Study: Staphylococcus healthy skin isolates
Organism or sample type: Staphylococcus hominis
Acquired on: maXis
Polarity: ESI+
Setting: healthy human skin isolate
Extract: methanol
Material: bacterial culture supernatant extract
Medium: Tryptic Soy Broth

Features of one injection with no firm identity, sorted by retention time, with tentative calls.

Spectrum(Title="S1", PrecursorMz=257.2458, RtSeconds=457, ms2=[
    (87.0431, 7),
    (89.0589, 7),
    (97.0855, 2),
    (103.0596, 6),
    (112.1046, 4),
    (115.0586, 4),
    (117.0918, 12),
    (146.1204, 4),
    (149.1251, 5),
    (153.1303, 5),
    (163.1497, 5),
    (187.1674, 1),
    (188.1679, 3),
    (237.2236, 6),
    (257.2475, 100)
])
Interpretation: Ion formula probably C16H33O2+. Possibly formed in the source.

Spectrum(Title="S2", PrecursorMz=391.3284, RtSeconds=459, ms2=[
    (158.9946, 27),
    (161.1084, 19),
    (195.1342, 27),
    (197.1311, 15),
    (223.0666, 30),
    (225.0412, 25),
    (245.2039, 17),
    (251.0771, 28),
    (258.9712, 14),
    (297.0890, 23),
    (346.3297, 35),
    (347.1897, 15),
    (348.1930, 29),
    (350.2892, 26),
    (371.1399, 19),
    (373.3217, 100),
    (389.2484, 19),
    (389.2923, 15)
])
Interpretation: Ion formula probably C24H43N2O2+. This scan alone may not settle the call.

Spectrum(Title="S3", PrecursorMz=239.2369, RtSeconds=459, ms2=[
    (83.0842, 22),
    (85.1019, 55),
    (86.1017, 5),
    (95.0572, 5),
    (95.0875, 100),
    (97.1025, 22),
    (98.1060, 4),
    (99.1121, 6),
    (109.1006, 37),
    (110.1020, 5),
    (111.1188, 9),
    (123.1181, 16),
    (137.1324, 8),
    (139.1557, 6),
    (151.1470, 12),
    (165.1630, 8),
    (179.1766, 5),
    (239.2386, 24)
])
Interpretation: Composition C16H31O+; not identified further. Class: Fatty Acyls. Possibly formed in the source.

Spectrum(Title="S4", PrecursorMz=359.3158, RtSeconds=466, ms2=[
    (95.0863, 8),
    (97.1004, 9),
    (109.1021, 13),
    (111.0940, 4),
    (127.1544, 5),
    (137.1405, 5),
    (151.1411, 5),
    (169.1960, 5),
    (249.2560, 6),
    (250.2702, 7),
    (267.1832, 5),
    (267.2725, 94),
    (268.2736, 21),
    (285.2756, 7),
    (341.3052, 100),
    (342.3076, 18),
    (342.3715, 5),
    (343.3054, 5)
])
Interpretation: Losses from the precursor: H2O to 341.3052. Composition C21H43O4+; not identified further. This scan alone may not settle the call.

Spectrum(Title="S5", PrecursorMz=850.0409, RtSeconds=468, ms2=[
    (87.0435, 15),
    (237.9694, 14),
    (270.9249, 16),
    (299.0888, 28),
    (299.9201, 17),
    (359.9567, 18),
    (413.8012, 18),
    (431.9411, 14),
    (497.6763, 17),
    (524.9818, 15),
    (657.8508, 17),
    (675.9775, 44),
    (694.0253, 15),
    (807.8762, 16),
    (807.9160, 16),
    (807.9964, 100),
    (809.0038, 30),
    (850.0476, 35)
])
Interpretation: Losses from the precursor: C3H6 to 807.9964. Small ions: 87.0435 C4H7O2+.

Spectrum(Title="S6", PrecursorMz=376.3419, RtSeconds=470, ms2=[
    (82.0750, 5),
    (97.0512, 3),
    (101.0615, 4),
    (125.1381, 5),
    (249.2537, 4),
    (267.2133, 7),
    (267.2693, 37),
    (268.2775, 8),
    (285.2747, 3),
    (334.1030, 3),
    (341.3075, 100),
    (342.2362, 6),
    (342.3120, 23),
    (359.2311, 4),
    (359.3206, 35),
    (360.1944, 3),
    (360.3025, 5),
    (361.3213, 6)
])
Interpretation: Losses from the precursor: H2O + NH3 to 341.3075. Tentatively the lipid MG 18:0 (C21H42O4, [M+NH4]+).

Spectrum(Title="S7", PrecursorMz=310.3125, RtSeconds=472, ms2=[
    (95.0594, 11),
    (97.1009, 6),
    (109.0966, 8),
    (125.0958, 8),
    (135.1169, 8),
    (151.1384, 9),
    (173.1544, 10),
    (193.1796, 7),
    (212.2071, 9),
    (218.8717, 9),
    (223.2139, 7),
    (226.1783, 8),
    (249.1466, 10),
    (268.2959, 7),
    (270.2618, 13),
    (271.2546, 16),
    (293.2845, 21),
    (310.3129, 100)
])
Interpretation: Losses from the precursor: NH3 to 293.2845. Ion formula probably C20H40NO+. This scan alone may not settle the call.

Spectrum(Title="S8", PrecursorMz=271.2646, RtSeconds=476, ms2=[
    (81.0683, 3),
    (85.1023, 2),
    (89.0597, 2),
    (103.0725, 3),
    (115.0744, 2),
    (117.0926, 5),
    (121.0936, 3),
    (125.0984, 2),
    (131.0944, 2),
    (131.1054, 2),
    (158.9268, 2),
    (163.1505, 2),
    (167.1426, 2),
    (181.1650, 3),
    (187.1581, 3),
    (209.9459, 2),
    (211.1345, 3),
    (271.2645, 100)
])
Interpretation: Composition C17H35O2+; not identified further. This scan alone may not settle the call.

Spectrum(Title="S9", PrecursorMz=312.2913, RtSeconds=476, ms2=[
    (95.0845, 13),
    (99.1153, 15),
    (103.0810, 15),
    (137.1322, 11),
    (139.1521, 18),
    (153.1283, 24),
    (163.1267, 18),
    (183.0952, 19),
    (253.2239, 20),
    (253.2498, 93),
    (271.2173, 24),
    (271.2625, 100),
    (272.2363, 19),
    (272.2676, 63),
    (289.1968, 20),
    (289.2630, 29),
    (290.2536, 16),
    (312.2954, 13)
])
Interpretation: Main product ions: 271.2625 C17H35O2+, 253.2498 C17H33O+. Ion formula probably C19H38NO2+.

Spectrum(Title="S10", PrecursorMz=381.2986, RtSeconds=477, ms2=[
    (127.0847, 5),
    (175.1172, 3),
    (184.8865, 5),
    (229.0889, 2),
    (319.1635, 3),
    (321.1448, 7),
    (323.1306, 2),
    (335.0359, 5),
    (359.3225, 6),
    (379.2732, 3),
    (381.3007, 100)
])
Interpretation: Composition C21H42NaO4+; not identified further. This ion alone may not settle the call.

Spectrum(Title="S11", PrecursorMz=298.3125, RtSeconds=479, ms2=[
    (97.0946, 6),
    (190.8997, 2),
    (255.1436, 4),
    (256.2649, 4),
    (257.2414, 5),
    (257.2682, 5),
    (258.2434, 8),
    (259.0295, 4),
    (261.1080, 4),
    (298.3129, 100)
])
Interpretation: Losses from the precursor: C3H6 to 256.2649. Ion formula probably C19H40NO+. This scan alone may not settle the call.

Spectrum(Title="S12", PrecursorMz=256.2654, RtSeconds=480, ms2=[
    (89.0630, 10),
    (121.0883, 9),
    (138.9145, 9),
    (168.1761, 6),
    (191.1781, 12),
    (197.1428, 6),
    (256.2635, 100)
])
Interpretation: Ion formula probably C16H34NO+. This scan alone may not settle the call.

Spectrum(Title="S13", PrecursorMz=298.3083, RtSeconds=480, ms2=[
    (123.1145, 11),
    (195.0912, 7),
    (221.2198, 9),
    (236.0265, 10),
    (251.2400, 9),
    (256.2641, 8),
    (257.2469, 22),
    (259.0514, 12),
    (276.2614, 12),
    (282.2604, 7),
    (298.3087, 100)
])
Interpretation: Losses from the precursor: C3H6 to 256.2641. Composition C19H40NO+; not identified further. This scan alone may not settle the call.

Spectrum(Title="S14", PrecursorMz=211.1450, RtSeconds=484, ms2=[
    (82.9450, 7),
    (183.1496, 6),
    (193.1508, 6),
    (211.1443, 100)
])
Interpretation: Losses from the precursor: CO to 183.1496. Ion formula probably C11H19N2O2+. This scan alone may not settle the call.

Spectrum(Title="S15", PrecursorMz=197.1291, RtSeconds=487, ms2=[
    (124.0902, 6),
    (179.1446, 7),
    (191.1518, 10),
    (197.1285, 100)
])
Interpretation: Ion formula probably C10H17N2O2+. This scan alone may not settle the call.
